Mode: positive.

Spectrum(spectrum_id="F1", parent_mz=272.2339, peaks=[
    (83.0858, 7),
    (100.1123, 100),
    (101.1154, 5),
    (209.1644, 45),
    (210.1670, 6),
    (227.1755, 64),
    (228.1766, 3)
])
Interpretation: Losses from the precursor: C2H7N to 227.1755. Low-mass fragments fit 100.1123 C6H14N+, 83.0858 C6H11+. Candidate ion formulas, none certain: C14H30N3O2+ 0.13. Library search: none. Elutes at 2.0 min.

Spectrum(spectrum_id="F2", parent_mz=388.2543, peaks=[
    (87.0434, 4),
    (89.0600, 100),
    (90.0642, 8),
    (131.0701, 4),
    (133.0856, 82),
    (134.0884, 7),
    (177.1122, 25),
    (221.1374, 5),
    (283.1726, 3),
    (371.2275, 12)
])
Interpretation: [M+NH4]+ of C16H34O9, probably Octaethylene glycol, OCCOCCOCCOCCOCCOCCOCCOCCO. Likely class: Organooxygen compounds. Elutes at 3.0 min.
Peak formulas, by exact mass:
m/z 87.0434 C4H7O2+
m/z 89.0600 C4H9O2+ (*CCOCCO)
m/z 133.0856 C6H13O3+ (*CCOCCOCCO)
m/z 177.1122 C8H17O4+ (*CCOCCOCCOCCO)
m/z 371.2275 C16H35O9+ loss of NH3
Ranked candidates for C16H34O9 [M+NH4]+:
Octaethylene glycol, OCCOCCOCCOCCOCCOCCOCCOCCO (0.89)
none of these (0.11)

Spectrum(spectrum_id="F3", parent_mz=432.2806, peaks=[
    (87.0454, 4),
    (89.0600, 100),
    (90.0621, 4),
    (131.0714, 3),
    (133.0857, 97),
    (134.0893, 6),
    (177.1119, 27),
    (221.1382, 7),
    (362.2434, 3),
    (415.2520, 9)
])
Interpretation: [M+NH4]+ of C18H38O10, probably Nonaethylene glycol, OCCOCCOCCOCCOCCOCCOCCOCCOCCO. Likely class: Organooxygen compounds. Elutes at 3.1 min.
Peak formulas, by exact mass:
m/z 89.0600 C4H9O2+ (*CCOCCO)
m/z 133.0857 C6H13O3+ (*CCOCCOCCO)
m/z 177.1119 C8H17O4+ (*CCOCCOCCOCCO)
m/z 221.1382 C10H21O5+ (*CCOCCOCCOCCOCCO)
m/z 415.2520 C18H39O10+ loss of NH3
Ranked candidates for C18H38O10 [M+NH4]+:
Nonaethylene glycol, OCCOCCOCCOCCOCCOCCOCCOCCOCCO (0.88)
none of these (0.12)

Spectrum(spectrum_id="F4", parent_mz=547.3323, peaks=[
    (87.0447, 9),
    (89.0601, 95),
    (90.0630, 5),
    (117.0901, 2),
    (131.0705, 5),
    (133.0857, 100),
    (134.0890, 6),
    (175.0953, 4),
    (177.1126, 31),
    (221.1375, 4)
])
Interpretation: [M+H]+ of C24H50O13, probably dodecaethylene glycol, OCCOCCOCCOCCOCCOCCOCCOCCOCCOCCOCCOCCO. Elutes at 3.4 min.
Peak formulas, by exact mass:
m/z 87.0447 C4H7O2+
m/z 89.0601 C4H9O2+ (*CCOCCO)
m/z 131.0705 C6H11O3+
m/z 133.0857 C6H13O3+ (*CCOCCOCCO)
m/z 175.0953 C8H15O4+
m/z 177.1126 C8H17O4+ (*CCOCCOCCOCCO)
m/z 221.1375 C10H21O5+ (*CCOCCOCCOCCOCCO)
Ranked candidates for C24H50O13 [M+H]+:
dodecaethylene glycol, OCCOCCOCCOCCOCCOCCOCCOCCOCCOCCOCCOCCO (0.83)
none of these (0.17)

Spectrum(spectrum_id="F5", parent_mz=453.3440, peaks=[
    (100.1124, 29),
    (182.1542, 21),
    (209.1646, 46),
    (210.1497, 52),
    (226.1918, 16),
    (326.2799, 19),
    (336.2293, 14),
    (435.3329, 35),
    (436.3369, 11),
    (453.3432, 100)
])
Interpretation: Composition C24H45N4O4+; not identified further. Elutes at 3.6 min.
Peak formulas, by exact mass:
m/z 100.1124 C6H14N+
m/z 182.1542 C11H20NO+
m/z 209.1646 C12H21N2O+
m/z 226.1918 C12H24N3O+
m/z 326.2799 C18H36N3O2+ loss of C6H9NO2
m/z 435.3329 C24H43N4O3+ loss of H2O
m/z 453.3432 C24H45N4O4+ (precursor)

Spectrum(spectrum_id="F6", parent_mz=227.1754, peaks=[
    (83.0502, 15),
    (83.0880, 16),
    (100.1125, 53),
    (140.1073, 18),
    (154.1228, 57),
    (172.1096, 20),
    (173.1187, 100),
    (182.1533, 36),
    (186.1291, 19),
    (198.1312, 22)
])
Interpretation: Tentative composition C12H23N2O2+. Elutes at 3.6 min.
Peak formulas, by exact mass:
m/z 100.1125 C6H14N+ loss of C6H9NO2
m/z 140.1073 C8H14NO+ loss of C4H9NO
m/z 154.1228 C9H16NO+ loss of C3H7NO
m/z 173.1187 C12H15N+•
m/z 182.1533 C11H20NO+ loss of CH3NO

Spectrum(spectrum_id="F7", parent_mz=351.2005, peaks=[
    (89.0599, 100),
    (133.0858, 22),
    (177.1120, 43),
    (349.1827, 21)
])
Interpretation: Tentative composition C16H31O8+. Elutes at 3.7 min.
Peak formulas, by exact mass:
m/z 89.0599 C4H9O2+
m/z 133.0858 C6H13O3+
m/z 177.1120 C8H17O4+ loss of C8H14O4

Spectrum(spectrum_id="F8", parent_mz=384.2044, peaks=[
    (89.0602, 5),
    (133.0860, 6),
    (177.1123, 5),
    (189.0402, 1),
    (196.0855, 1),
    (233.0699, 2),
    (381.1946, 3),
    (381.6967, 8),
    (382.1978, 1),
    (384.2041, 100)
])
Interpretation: Low-mass fragments fit 133.0860 C6H13O3+. Often a marker: 133.0860 (polyethylene glycol unit); isomers are possible. No confident formula. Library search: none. Elutes at 3.7 min.

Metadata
Source given for the study: Marine Sediment
Instrument: impact
Method: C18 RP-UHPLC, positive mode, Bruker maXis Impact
Extract: 50% methanol
Material: marine reef sediment
Study: SEED Sediment Samples Dec 2018
Tags: Marine Sediment, Reef, Soil
MassIVE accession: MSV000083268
